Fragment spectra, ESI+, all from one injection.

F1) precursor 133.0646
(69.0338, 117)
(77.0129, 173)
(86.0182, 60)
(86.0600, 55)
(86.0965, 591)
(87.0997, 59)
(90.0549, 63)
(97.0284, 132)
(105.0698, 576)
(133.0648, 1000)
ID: Mass differences fit CO to 105.0698. Low-mass fragments fit 105.0698 C8H9+, 86.0965 C5H12N+, 69.0338 C4H5O+. Formula: undetermined. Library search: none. Retention 2.3 min.

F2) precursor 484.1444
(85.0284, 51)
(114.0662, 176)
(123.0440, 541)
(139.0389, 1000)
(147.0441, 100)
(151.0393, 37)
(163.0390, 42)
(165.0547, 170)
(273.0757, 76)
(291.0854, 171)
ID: [M+NH4]+ of C21H22O12; a weak lead is Epicatechin 3-glucuronide, O=C(O)C1OC(OC2Cc3c(O)cc(O)cc3OC2c2ccc(O)c(O)c2)C(O)C(O)C1O or something close to it. Retention 2.3 min.
Candidates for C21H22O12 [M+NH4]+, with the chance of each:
- 0.05 Epicatechin-3'-glucuronide, O=C(O)C1OC(Oc2cc(C3Oc4cc(O)cc(O)c4CC3O)ccc2O)C(O)C(O)C1O
- 0.04 Epicatechin 3-glucuronide, O=C(O)C1OC(OC2Cc3c(O)cc(O)cc3OC2c2ccc(O)c(O)c2)C(O)C(O)C1O
- 0.04 Epicatechin-7-glucuronide, O=C(O)C1OC(Oc2cc(O)c3c(c2)OC(c2ccc(O)c(O)c2)C(O)C3)C(O)C(O)C1O
- 0.04 Catechin 5-glucuronide, O=C(O)C1OC(Oc2cc(O)cc3c2CC(O)C(c2ccc(O)c(O)c2)O3)C(O)C(O)C1O
- 0.03 Epicatechin-4'-glucuronide, O=C(O)C1OC(Oc2ccc(C3Oc4cc(O)cc(O)c4CC3O)cc2O)C(O)C(O)C1O
- 0.80 none of these
Assigned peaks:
- 85.0284 C4H5O2+
- 123.0440 C7H7O2+
- 139.0389 C7H7O3+
- 147.0441 C9H7O2+
- 163.0390 C9H7O3+
- 165.0547 C9H9O3+
- 273.0757 C15H13O5+
- 291.0854 C15H15O6+

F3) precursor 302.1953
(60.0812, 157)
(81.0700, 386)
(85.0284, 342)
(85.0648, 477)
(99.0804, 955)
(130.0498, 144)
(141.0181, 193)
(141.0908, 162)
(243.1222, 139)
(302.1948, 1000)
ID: Likely formula C15H27NO5 ([M+H]+, ion C15H28NO5+). Retention 2.4 min.
Assigned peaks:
- 60.0812 C3H10N+
- 81.0700 C6H9+
- 85.0284 C4H5O2+
- 85.0648 C5H9O+
- 99.0804 C6H11O+
- 130.0498 C5H8NO3+
- 141.0181 C6H5O4+
- 141.0908 C8H13O2+
- 243.1222 C12H19O5+ (loss of C3H9N)
- 302.1948 C15H28NO5+ (precursor)

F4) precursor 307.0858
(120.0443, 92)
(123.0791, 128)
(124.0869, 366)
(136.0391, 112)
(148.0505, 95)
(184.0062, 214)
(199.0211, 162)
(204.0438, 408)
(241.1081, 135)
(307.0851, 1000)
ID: [M+H]+ of C13H14N4O3S, probably Cc1cc(C)nc(NS(=O)(=O)c2ccc(NC=O)cc2)n1. Retention 2.4 min.
Candidates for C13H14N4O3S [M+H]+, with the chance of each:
- 0.71 Cc1cc(C)nc(NS(=O)(=O)c2ccc(NC=O)cc2)n1
- 0.29 none of these
Assigned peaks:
- 120.0443 C7H6NO+ (*c1ccc(NC=O)cc1)
- 123.0791 C6H9N3+•
- 124.0869 C6H10N3+ (*Nc1nc(C)cc(C)n1)
- 136.0391 C7H6NO2+
- 148.0505 C7H6N3O+
- 184.0062 C7H6NO3S+ (*S(=O)(=O)c1ccc(NC=O)cc1)
- 204.0438 C6H10N3O3S+
- 241.1081 C13H13N4O+ (loss of H2O2S)
- 307.0851 C13H15N4O3S+ (precursor)

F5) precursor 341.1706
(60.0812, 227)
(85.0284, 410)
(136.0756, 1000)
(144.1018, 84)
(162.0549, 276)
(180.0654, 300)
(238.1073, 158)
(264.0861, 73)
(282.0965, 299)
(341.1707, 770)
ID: Tentative composition C16H25N2O6+. Retention 2.4 min.
Assigned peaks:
- 60.0812 C3H10N+
- 85.0284 C4H5O2+
- 136.0756 C8H10NO+
- 144.1018 C7H14NO2+
- 162.0549 C9H8NO2+
- 180.0654 C9H10NO3+
- 238.1073 C12H16NO4+
- 264.0861 C13H14NO5+ (loss of C3H11NO)
- 282.0965 C13H16NO6+ (loss of C3H9N)
- 341.1707 C16H25N2O6+ (precursor)

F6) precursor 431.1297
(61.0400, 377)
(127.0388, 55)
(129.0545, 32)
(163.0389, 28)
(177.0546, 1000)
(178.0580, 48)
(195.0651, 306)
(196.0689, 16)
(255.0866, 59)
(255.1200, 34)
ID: Formula candidates: C17H23N2O11+ (score 0.60, explains 96%); C18H27N2O6S2+ (score 0.08, explains 100%). Top candidate: [M+H]+ of C17H22N2O11. If C17H23N2O11+: main product ions: 255.0866 C12H15O6+, 195.0651 C10H11O4+, 177.0546 C10H9O3+, 127.0388 C6H7O3+. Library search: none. Retention 2.4 min.

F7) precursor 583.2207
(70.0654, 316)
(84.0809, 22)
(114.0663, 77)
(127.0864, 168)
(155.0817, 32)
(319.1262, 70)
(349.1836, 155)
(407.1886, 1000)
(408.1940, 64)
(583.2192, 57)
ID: Mass differences fit C6H8O6 to 407.1886. Low-mass fragments fit 127.0864 C6H11N2O+, 70.0654 C4H8N+. Formula: undetermined. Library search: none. Retention 2.4 min.

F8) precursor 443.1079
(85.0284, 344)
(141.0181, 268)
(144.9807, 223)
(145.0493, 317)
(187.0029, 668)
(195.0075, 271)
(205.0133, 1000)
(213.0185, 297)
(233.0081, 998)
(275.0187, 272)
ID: Low-mass fragments fit 85.0284 C4H5O2+. Formula: undetermined. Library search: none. Retention 2.4 min.

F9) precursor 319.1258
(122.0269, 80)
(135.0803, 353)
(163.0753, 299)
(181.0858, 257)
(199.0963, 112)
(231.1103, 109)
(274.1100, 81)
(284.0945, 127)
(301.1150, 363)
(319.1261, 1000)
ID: Likely formula C14H20N2O5 ([M+Na]+, ion C14H20N2NaO5+). A better scan would help confirm this. Retention 2.4 min.
Candidates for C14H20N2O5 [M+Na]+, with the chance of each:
- 0.11 CC(=O)NC(CCCCn1c(C=O)ccc1CO)C(=O)O (in silico)
- 0.08 CC=CC1CC(C(=O)O)N2C(=O)CC(O)C(NC(C)=O)C12
- 0.81 none of these
Assigned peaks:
- 135.0803 C9H11O+
- 163.0753 C10H11O2+
- 181.0858 C10H13O3+
- 199.0963 C10H15O4+
- 231.1103 C11H16N2NaO2+ (loss of C3H4O3)
- 301.1150 C14H18N2NaO4+ (loss of H2O)
- 319.1261 C14H20N2NaO5+ (precursor)

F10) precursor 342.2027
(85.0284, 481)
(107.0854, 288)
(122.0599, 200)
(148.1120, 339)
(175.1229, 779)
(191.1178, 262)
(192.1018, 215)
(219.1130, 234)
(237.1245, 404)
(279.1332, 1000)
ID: Low-mass fragments fit 148.1120 C10H14N+, 122.0599 C7H8NO+, 107.0854 C8H11+, 85.0284 C4H5O2+. Formula: undetermined. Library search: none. Retention 2.4 min.

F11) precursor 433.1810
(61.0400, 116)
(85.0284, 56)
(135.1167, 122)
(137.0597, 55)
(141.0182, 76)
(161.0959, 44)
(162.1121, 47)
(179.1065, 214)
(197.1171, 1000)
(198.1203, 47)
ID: Tentative composition C18H29N2O10+. A better scan would help confirm this. Retention 2.4 min.
Assigned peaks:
- 85.0284 C4H5O2+
- 135.1167 C10H15+
- 137.0597 C8H9O2+
- 141.0182 C6H5O4+
- 161.0959 C11H13O+
- 162.1121 C7H16NO3+
- 179.1065 C11H15O2+
- 197.1171 C11H17O3+

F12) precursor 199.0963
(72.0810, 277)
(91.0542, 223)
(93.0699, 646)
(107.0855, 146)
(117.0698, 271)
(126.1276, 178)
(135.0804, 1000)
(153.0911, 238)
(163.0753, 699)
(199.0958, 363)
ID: Likely formula C10H14O4 ([M+H]+, ion C10H15O4+). Retention 2.4 min.
Assigned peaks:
- 91.0542 C7H7+
- 93.0699 C7H9+
- 107.0855 C8H11+ (loss of C2H4O4)
- 117.0698 C9H9+ (loss of CH6O4)
- 135.0804 C9H11O+ (loss of CH2O2 + H2O)
- 153.0911 C9H13O2+ (loss of CH2O2)
- 163.0753 C10H11O2+ (loss of 2 H2O)
- 199.0958 C10H15O4+ (precursor)

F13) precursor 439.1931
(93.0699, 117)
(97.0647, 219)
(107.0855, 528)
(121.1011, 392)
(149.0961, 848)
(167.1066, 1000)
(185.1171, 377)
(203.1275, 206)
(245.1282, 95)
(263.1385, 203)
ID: Low-mass fragments fit 149.0961 C10H13O+, 121.1011 C9H13+, 107.0855 C8H11+, 97.0647 C6H9O+, 93.0699 C7H9+. Formula candidates: C17H31N2O11+ (score 0.15, explains 97%). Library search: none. Retention 2.4 min.

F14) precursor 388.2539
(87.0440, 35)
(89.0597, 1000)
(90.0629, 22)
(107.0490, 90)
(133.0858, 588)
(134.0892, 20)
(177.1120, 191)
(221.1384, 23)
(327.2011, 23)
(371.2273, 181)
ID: [M+NH4]+ of C16H34O9, probably Octaethylene glycol, OCCOCCOCCOCCOCCOCCOCCOCCO. Retention 2.4 min.
Candidates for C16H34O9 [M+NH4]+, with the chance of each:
- 0.90 Octaethylene glycol, OCCOCCOCCOCCOCCOCCOCCOCCO
- 0.10 none of these
Assigned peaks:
- 89.0597 C4H9O2+ (*CCOCCO)
- 107.0490 C7H7O+
- 133.0858 C6H13O3+ (*CCOCCOCCO)
- 177.1120 C8H17O4+ (*CCOCCOCCOCCO)
- 371.2273 C16H35O9+ (loss of NH3)

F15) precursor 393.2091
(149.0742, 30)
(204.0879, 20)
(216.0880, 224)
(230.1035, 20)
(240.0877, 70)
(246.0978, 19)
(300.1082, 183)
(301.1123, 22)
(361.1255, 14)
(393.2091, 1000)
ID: Tentative composition C16H34NaO9+. This ion alone may not settle the call. Retention 2.4 min.

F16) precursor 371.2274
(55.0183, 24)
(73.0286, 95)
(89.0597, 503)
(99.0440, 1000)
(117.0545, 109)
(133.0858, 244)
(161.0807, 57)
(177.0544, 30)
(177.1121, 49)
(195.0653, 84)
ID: Tentative composition C16H35O9+. Retention 2.4 min.
Assigned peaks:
- 73.0286 C3H5O2+
- 89.0597 C4H9O2+
- 99.0440 C5H7O2+
- 117.0545 C5H9O3+
- 133.0858 C6H13O3+
- 161.0807 C7H13O4+
- 177.1121 C8H17O4+
- 195.0653 C10H11O4+

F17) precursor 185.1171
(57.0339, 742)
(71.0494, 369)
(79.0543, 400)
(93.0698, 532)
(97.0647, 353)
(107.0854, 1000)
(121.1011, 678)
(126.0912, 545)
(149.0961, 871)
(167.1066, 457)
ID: Likely formula C10H16O3 ([M+H]+, ion C10H17O3+). Retention 2.5 min.
Assigned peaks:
- 57.0339 C3H5O+
- 71.0494 C4H7O+
- 79.0543 C6H7+
- 93.0698 C7H9+ (loss of C3H8O3)
- 97.0647 C6H9O+ (loss of C4H8O2)
- 107.0854 C8H11+ (loss of C2H6O3)
- 121.1011 C9H13+ (loss of CH2O2 + H2O)
- 149.0961 C10H13O+ (loss of 2 H2O)
- 167.1066 C10H15O2+ (loss of H2O)

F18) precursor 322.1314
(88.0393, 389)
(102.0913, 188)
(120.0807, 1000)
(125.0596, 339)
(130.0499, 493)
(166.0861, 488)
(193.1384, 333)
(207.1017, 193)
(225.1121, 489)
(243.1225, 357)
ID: Likely formula C13H23NO6S ([M+H]+, ion C13H24NO6S+). A better scan would help confirm this. Retention 2.5 min.
Assigned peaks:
- 88.0393 C3H6NO2+
- 102.0913 C5H12NO+
- 120.0807 C8H10N+
- 125.0596 C7H9O2+
- 130.0499 C5H8NO3+
- 166.0861 C9H12NO2+
- 207.1017 C12H15O3+
- 225.1121 C12H17O4+ (loss of CH7NO2S)
- 243.1225 C12H19O5+ (loss of CH5NOS)

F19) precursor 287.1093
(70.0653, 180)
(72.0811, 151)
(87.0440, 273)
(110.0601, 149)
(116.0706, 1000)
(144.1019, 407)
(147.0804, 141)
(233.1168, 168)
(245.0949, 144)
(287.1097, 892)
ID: Low-mass fragments fit 87.0440 C4H7O2+, 72.0811 C4H10N+, 70.0653 C4H8N+. Formula: undetermined. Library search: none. Retention 2.5 min.

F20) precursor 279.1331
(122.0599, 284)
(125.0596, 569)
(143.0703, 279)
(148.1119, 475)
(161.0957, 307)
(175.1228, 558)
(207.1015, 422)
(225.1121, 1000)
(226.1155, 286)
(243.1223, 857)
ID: Low-mass fragments fit 148.1119 C10H14N+, 143.0703 C7H11O3+, 125.0596 C7H9O2+, 122.0599 C7H8NO+. Formula: undetermined. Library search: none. Retention 2.5 min.

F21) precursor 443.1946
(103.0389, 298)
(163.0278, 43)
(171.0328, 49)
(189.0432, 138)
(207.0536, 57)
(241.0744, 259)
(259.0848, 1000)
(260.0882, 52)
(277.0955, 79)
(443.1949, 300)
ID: Low-mass fragments fit 103.0389 C4H7O3+. Formula candidates: C19H31N4O6S+ (score 0.14, explains 97%). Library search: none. Retention 2.5 min.

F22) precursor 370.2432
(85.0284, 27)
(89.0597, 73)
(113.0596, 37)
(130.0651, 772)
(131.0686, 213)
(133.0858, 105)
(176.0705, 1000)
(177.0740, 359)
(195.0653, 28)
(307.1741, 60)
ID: Tentative composition C16H36NO8+. This ion alone may not settle the call. Retention 2.5 min.
Assigned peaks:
- 89.0597 C4H9O2+
- 130.0651 C9H8N+
- 133.0858 C6H13O3+
- 176.0705 C10H10NO2+
- 307.1741 C14H27O7+ (loss of C2H9NO)

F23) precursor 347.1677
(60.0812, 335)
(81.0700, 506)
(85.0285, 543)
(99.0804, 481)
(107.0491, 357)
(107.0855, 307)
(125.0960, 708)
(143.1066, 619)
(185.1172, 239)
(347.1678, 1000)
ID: Likely formula C14H28O8 ([M+Na]+, ion C14H28NaO8+). This ion alone may not settle the call. Retention 2.5 min.
Assigned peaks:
- 81.0700 C6H9+
- 85.0285 C4H5O2+
- 99.0804 C6H11O+
- 107.0491 C7H7O+
- 107.0855 C8H11+
- 125.0960 C8H13O+
- 143.1066 C8H15O2+
- 185.1172 C10H17O3+
- 347.1678 C14H28NaO8+ (precursor)

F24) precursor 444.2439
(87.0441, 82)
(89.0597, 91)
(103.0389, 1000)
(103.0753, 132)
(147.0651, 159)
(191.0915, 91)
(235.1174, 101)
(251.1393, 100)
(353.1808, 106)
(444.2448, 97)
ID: Tentative composition C18H38NO11+. Retention 2.5 min.
Candidates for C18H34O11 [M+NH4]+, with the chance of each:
- 0.13 CCOC(=O)COCCOCCOCCOCCOCCOCCOCC(=O)O (in silico)
- 0.87 none of these
Assigned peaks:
- 87.0441 C4H7O2+
- 89.0597 C4H9O2+
- 103.0389 C4H7O3+
- 103.0753 C5H11O2+
- 147.0651 C6H11O4+
- 191.0915 C8H15O5+
- 235.1174 C10H19O6+
- 353.1808 C15H29O9+ (loss of C3H9NO2)
- 444.2448 C18H38NO11+ (precursor)

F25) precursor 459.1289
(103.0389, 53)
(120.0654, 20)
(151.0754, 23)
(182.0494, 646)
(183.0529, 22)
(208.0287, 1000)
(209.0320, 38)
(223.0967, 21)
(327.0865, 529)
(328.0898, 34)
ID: [M+H]+ of C16H22N6O8S, probably CSc1nc(NC(=O)NC(C(=O)O)C(C)O)c2ncn(C3OC(CO)C(O)C3O)c2n1. Retention 2.5 min.
Candidates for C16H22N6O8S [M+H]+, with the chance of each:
- 0.74 CSc1nc(NC(=O)NC(C(=O)O)C(C)O)c2ncn(C3OC(CO)C(O)C3O)c2n1
- 0.26 none of these
Assigned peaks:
- 103.0389 C4H7O3+ (*C(C(=O)O)C(C)O)
- 182.0494 C6H8N5S+
- 208.0287 C7H6N5OS+
- 327.0865 C11H15N6O4S+ (*n1cnc2c(NC(=O)NC(C(=O)O)C(C)O)nc(SC)nc21)

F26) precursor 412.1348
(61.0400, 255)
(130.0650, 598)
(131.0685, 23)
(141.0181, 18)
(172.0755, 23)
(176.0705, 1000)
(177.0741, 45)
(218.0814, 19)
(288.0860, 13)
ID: Formula candidates: C17H22N3O9+ (score 0.88, explains 100%). Top candidate: [M+H]+ of C17H21N3O9. If C17H22N3O9+: main product ions: 176.0705 C10H10NO2+, 130.0650 C9H8N+. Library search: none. Retention 2.5 min.

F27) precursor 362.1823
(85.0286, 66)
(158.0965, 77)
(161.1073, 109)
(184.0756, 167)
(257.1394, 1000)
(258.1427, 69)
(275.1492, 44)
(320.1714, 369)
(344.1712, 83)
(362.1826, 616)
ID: Mass differences fit C2H2O to 320.1714. Formula candidates: C17H24N5O4+ (score 0.67, explains 89%); C16H28NO8+ (score 0.33, explains 71%). Top candidate: [M+H]+ of C17H23N5O4. If C17H24N5O4+: peaks explained: 344.1712 C17H22N5O3+, 320.1714 C15H22N5O3+, 275.1492 C14H19N4O2+, 257.1394 C14H17N4O+, 184.0756 C12H10NO+, 161.1073 C10H13N2+, 158.0965 C11H12N+, 85.0286 C4H5O2+. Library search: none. Retention 2.5 min.

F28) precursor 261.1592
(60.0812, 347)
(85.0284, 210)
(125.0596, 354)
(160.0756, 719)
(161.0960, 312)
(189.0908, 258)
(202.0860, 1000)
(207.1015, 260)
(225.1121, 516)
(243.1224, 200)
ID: [M]+ of C15H21N2O2, probably COC(=O)C(Cc1c[nH]c2ccccc12)[N+](C)(C)C. Retention 2.5 min.
Candidates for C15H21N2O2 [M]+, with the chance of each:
- 0.72 COC(=O)C(Cc1c[nH]c2ccccc12)[N+](C)(C)C
- 0.28 none of these
Assigned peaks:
- 60.0812 C3H10N+ protonated trimethylamine
- 85.0284 C4H5O2+
- 125.0596 C7H9O2+
- 160.0756 C10H10NO+
- 161.0960 C11H13O+
- 189.0908 C12H13O2+ (loss of C3H8N2)
- 202.0860 C12H12NO2+ (*C(Cc1c[nH]c2ccccc12)C(=O)OC)

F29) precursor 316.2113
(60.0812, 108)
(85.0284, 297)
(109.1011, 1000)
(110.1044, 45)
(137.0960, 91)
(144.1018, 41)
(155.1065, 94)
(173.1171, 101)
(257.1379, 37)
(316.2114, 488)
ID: Tentatively the lipid CAR 9:1;O (C16H29NO5, [M+H]+). Retention 2.6 min.
Assigned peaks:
- 60.0812 C3H10N+
- 85.0284 C4H5O2+
- 109.1011 C8H13+
- 137.0960 C9H13O+
- 144.1018 C7H14NO2+
- 155.1065 C9H15O2+
- 173.1171 C9H17O3+
- 316.2114 C16H30NO5+ (precursor)

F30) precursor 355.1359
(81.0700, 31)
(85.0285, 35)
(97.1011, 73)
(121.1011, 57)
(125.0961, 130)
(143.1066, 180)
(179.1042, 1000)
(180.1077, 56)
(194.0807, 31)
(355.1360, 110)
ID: Tentative composition C15H24NaO8+. This ion alone may not settle the call. Retention 2.6 min.
Assigned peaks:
- 97.1011 C7H13+
- 121.1011 C9H13+
- 125.0961 C8H13O+
- 143.1066 C8H15O2+
- 179.1042 C9H16NaO2+
- 355.1360 C15H24NaO8+ (precursor)

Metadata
Organism: Homo sapiens
MS platform: Q Exactive
Method: C18 RP-UHPLC, positive mode, Q Exactive
Material: urine
Clinical group: no diabetes, overweight
Data set: IIN - Seed Urine Data
